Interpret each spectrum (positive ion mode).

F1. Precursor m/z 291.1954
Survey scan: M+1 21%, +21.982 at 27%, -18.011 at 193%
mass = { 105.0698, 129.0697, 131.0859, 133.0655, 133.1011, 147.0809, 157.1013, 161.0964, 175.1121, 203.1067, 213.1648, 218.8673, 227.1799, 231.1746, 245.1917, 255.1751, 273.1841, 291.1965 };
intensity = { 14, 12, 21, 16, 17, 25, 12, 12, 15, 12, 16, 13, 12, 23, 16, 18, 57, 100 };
ann = ["C8H9+", "C10H9+", "C10H11+", "C9H9O+", "C10H13+", "C10H11O+", "C12H13+", "C11H13O+", "C12H15O+", "C13H15O2+ loss of C5H12O", "C16H21+ loss of C2H6O3", "", "C17H23+ loss of CH2O2 + H2O", "C16H23O+ loss of C2H4O2", "", "C18H23O+ loss of 2 H2O", "", "C18H27O3+ (precursor)"]
Best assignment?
The ion is C18H27O3+. Estimated probability 1.00. Retention time: 11.1 min. CE 32.

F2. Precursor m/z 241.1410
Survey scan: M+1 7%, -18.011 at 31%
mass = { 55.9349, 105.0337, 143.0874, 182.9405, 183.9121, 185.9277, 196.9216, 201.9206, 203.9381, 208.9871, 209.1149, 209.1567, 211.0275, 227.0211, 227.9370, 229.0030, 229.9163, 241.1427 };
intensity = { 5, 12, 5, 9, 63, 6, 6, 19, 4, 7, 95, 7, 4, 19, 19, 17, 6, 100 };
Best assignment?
Tentative composition C11H22NaO4+. This scan alone may not settle the call. Retention time: 11.1 min. CE 32.

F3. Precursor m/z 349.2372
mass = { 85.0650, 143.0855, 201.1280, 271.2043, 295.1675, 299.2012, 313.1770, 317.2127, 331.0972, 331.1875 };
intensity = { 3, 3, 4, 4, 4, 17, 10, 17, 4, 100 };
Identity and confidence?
The ion is C21H33O4+. This scan alone may not settle the call. The spectrum may be mixed. Retention time: 11.1 min. CE 32.

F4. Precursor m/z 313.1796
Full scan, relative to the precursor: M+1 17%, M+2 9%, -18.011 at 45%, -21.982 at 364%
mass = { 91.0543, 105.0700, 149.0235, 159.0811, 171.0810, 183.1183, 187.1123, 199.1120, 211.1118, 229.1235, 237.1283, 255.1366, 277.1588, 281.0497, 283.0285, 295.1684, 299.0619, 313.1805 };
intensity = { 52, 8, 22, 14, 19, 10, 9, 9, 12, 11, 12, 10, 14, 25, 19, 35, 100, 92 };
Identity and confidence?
Mass differences fit H2O to 295.1684, 2 H2O to 277.1588. Low-mass fragments fit 105.0700 C8H9+, 91.0543 C7H7+. Often a marker: 91.0543 (benzyl or tropylium); isomers are possible. Retention time: 11.1 min. CE 32.

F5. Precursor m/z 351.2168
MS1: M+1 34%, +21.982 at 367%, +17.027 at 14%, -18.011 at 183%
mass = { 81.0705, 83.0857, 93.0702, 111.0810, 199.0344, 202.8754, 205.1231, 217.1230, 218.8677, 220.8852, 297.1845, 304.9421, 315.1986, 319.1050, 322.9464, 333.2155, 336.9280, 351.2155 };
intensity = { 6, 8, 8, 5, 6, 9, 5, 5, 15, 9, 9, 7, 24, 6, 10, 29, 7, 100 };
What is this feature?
The ion is C20H31O5+. This scan alone may not settle the call. Retention time: 11.1 min. CE 32.

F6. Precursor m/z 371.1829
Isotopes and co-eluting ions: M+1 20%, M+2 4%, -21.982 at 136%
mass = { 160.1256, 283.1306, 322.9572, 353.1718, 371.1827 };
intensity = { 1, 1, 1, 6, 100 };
ann = ["C12H16+•", "C16H20NaO3+ loss of C4H8O2", "", "C20H26NaO4+ loss of H2O", "C20H28NaO5+ (precursor)"]
What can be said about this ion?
Likely formula C20H28O5 ([M+Na]+, ion C20H28NaO5+). Estimated probability 0.75. Retention time: 11.1 min. CE 32.
Ranked candidates for C20H28O5 [M+Na]+: Isocohumulone, CC(C)=CCC(=O)C1(O)C(O)=C(C(=O)C(C)C)C(=O)C1CC=C(C)C, p=7%; Elisapterosin A, CC1CC2C3C(C)(C)OC4(O)C(=O)C5(O)C(C)CCC1C25C(=O)C34C, p=3%; something else, p=90%

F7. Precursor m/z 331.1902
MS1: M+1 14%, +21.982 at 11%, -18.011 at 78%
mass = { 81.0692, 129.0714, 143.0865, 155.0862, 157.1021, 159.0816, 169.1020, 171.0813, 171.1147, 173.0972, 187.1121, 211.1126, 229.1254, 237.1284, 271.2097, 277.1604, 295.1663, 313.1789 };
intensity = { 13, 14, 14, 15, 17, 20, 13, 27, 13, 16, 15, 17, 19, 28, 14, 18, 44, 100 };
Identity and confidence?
The ion is C20H27O4+. Retention time: 11.1 min. CE 32.

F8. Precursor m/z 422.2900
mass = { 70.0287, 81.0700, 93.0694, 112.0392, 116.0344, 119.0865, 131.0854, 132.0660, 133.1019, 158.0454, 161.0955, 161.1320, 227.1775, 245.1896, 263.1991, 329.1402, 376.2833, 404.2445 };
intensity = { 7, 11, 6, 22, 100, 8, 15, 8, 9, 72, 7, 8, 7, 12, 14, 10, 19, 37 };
ann = ["C3H4NO+", "C6H9+", "C7H9+", "C5H6NO2+", "C4H6NO3+", "C9H11+", "C10H11+", "C5H10NO3+", "C10H13+", "C6H8NO4+", "C11H13O+", "C12H17+", "", "C17H25O+", "", "", "", ""]
Identity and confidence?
Tentative composition C24H40NO5+. Estimated probability 0.78. The spectrum may be mixed. Retention time: 11.2 min. CE 32.

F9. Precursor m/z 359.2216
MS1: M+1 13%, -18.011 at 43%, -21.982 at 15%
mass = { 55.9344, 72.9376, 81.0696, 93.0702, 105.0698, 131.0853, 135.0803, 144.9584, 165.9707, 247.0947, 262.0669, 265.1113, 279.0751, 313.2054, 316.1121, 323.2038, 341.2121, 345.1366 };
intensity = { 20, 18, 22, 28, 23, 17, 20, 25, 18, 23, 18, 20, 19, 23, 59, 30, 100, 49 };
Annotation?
The ion is C22H31O4+. Retention time: 11.1 min. CE 32.

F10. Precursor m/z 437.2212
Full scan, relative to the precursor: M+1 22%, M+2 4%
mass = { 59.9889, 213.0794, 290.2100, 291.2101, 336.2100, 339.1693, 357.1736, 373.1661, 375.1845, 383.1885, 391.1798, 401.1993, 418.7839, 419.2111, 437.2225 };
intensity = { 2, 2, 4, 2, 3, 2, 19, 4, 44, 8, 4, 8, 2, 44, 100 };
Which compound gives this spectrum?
Mass differences fit H2O to 419.2111, 2 H2O to 401.1993. Retention time: 11.1 min. CE 32.

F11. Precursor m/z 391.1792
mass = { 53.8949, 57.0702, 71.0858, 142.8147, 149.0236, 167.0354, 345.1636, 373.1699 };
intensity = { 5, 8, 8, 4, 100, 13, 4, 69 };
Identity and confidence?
Mass differences fit H2O to 373.1699. Low-mass fragments fit 71.0858 C5H11+, 57.0702 C4H9+. Formula candidates: C19H27N4O3S+ 0.22. The spectrum may be mixed. Retention time: 11.1 min. CE 32.

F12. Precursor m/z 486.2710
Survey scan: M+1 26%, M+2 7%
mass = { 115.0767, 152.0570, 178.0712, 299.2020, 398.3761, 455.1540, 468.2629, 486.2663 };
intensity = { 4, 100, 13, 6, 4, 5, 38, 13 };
ann = ["", "C5H6N5O+", "C6H12NO5+", "", "", "", "", "C25H36N5O5+ (precursor)"]
Identity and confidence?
Tentative composition C25H36N5O5+. Estimated probability 0.66. Retention time: 11.2 min. CE 32.

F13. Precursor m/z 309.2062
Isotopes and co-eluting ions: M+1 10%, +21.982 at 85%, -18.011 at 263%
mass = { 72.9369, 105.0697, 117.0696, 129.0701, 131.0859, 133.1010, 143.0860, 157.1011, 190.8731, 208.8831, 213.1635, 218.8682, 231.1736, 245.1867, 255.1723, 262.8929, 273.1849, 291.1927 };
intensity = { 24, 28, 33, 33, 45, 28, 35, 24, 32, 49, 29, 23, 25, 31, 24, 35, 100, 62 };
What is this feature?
Mass differences fit 2 H2O to 273.1849. Low-mass fragments fit 133.1010 C10H13+, 131.0859 C10H11+, 117.0696 C9H9+, 105.0697 C8H9+. Retention time: 11.1 min. CE 32.

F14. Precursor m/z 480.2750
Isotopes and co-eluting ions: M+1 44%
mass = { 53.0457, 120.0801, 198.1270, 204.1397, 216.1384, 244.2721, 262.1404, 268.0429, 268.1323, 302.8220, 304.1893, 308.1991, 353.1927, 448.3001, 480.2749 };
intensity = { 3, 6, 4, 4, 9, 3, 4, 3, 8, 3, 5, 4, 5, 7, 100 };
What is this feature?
Tentative composition C29H38NO5+. This ion alone may not settle the call. Retention time: 11.1 min. CE 32.

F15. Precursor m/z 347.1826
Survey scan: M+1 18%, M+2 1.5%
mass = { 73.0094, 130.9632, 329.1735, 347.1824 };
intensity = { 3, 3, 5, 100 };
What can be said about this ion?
Tentative composition C18H28NaO5+. Retention time: 11.2 min. CE 32.

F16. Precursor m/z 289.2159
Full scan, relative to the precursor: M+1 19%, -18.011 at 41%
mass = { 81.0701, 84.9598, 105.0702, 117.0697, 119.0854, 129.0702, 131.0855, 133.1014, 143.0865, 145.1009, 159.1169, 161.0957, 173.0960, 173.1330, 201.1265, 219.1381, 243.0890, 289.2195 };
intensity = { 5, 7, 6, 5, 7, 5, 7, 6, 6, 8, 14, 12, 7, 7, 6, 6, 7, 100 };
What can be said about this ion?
Formula candidates: C19H29O2+ 0.82. Assuming C19H29O2+: assigned ions: 219.1381 C14H19O2+, 173.1330 C13H17+, 173.0960 C12H13O+, 161.0957 C11H13O+, 159.1169 C12H15+, 145.1009 C11H13+, 143.0865 C11H11+, 133.1014 C10H13+, 131.0855 C10H11+, 129.0702 C10H9+, 119.0854 C9H11+, 117.0697 C9H9+, 105.0702 C8H9+, 81.0701 C6H9+. Retention time: 11.1 min. CE 32.

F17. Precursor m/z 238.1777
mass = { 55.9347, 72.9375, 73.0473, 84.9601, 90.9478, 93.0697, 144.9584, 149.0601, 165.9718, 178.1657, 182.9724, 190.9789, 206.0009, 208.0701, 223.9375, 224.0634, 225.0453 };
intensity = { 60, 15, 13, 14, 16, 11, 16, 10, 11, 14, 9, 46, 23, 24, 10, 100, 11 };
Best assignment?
Tentative composition C12H25NNaO2+. This ion alone may not settle the call. The spectrum may be mixed. Retention time: 11.2 min. CE 32.

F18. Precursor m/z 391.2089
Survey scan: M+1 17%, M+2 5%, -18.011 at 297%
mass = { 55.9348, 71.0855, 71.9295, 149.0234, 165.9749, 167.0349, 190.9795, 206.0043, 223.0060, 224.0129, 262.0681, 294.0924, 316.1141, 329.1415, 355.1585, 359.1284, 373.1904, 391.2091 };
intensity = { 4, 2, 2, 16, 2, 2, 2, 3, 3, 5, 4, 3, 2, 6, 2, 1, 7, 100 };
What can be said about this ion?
Likely formula C20H32O6 ([M+Na]+, ion C20H32NaO6+). Retention time: 11.2 min. CE 32.

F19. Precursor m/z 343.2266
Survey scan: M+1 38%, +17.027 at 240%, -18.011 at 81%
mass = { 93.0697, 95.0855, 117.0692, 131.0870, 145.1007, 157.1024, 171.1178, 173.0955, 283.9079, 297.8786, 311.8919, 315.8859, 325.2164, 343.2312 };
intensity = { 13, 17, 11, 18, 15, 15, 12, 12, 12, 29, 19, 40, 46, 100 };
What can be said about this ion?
Mass differences fit H2O to 325.2164. Low-mass fragments fit 95.0855 C7H11+, 93.0697 C7H9+. Retention time: 11.1 min. CE 32.

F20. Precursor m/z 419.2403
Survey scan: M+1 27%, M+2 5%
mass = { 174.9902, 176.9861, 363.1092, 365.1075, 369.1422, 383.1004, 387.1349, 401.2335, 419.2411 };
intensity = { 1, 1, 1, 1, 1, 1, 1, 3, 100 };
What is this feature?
The ion is C22H36NaO6+. This scan alone may not settle the call. Retention time: 11.2 min. CE 32.

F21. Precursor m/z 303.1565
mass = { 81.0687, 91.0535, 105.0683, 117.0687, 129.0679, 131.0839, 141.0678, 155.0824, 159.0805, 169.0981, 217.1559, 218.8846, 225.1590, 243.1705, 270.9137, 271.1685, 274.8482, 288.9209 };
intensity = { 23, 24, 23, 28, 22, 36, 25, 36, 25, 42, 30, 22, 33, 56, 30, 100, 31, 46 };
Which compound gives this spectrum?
No confident match or formula. The spectrum may be mixed. Retention time: 11.2 min. CE 32.

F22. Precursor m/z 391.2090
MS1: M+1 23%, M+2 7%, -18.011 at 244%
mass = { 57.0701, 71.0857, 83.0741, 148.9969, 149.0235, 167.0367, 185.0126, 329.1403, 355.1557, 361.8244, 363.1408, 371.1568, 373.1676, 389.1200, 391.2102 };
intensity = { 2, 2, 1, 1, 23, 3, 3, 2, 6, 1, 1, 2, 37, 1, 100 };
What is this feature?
Likely formula C20H32O6 ([M+Na]+, ion C20H32NaO6+). Retention time: 11.1 min. CE 32.

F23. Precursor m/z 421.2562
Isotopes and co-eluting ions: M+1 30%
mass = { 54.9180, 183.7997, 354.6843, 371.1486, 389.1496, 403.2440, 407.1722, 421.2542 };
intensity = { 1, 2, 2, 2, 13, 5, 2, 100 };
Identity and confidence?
Tentative composition C22H38NaO6+. This scan alone may not settle the call. Retention time: 11.1 min. CE 32.

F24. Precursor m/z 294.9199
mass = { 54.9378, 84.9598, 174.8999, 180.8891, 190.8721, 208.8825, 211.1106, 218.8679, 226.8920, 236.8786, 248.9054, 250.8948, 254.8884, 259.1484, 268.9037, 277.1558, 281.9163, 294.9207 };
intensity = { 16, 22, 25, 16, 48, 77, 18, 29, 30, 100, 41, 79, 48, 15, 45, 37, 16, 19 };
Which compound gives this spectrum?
Likely inorganic or metal-containing ion. Estimated probability 0.80. The spectrum may be mixed. Retention time: 11.1 min. CE 32.

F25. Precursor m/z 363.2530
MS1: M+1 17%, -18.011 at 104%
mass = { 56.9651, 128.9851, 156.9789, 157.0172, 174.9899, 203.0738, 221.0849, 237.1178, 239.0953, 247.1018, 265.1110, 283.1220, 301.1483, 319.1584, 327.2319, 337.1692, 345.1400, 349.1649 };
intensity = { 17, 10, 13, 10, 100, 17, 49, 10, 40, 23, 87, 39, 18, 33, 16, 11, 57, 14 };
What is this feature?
The ion is C22H35O4+. This scan alone may not settle the call. Much of the strong signal is not assigned to this ion. Retention time: 11.1 min. CE 32.

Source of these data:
Mass spectrometer: Thermo Q Exactive HF-X Orbitrap
Preparation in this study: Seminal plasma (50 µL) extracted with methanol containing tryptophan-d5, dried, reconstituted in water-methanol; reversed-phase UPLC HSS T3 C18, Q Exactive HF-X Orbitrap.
Study design: Pilot study testing the feasibility of untargeted metabolomics on human seminal plasma from a cohort on environmental effects on sperm and development. Samples are grouped by semen quality and live birth outcome, alongside NIST plasma reference material and pooled QC samples.
Run type: pooled QC
Sample metadata: material: Seminal plasma; chromatography: Reversed phase; Acquity UPLC HSS T3 C18 (100 x 2.1mm, 1.8um)
Data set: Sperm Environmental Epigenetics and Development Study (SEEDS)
